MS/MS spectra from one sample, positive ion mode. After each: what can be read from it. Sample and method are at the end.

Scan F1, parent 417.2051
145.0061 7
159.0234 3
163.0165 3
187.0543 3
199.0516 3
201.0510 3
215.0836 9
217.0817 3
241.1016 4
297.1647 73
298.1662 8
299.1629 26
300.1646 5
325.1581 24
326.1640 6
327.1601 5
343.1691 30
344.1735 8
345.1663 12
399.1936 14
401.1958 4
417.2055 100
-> Losses from the precursor: H2O to 399.1936. Candidate ion formulas, none certain: C19H33N2O6S+, score 0.32. Eluted at 8.6 min.

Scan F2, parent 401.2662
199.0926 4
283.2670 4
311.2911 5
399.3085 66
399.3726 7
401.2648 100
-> Best ion formula, uncertain: C23H38NaO4+. Eluted at 8.7 min.

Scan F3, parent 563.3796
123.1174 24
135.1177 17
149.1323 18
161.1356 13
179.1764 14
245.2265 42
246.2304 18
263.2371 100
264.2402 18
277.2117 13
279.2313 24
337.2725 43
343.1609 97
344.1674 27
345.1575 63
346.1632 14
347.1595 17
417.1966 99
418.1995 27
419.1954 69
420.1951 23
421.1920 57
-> By mass alone: 149.1323 C11H17+, 135.1177 C10H15+, 123.1174 C9H15+. Eluted at 8.8 min.

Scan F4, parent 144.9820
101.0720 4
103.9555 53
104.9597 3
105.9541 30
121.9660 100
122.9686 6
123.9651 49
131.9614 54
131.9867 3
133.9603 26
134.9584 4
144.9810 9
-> Reads as inorganic or metal-containing ion. Eluted at 8.8 min.

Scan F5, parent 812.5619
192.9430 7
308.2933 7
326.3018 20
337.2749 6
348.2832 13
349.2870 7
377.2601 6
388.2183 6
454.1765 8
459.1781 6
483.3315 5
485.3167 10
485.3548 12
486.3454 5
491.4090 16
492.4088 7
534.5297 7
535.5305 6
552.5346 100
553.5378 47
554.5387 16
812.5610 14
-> C41H83NO12P+; most likely C41H82NO12P as [M+H]+. No structure assigned. Eluted at 8.8 min.
Peaks: 812.5610 precursor | 552.5346 C35H70NO3+ | 337.2749 C21H37O3+ | 308.2933 C20H38NO+

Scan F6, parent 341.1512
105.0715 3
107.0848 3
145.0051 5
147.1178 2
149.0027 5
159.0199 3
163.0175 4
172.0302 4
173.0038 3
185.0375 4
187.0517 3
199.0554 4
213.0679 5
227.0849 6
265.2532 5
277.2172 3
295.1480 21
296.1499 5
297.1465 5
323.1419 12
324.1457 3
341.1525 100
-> Reads as metal adduct ion. Eluted at 8.9 min.

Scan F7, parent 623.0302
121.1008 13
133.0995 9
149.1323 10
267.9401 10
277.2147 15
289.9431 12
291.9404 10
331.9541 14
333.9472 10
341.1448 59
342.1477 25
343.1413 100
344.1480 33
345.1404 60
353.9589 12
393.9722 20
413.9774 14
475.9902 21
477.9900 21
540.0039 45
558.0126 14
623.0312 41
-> By mass alone: 149.1323 C11H17+, 121.1008 C9H13+. Eluted at 8.9 min.

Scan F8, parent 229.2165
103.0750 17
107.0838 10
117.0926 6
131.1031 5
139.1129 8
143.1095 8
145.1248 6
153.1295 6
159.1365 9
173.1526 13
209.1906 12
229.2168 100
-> The ion is C14H29O2+. A better scan would help confirm this. Eluted at 8.9 min.

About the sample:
Source: Homo sapiens
Instrument: maXis
Study design: Fecal samples from people with cystic fibrosis were profiled by LC-MS for GNPS analysis.
Run details: clinical group: cystic fibrosis; material: feces
Dataset: CF Fecal study
Tags: cystic fibrosis, fecal
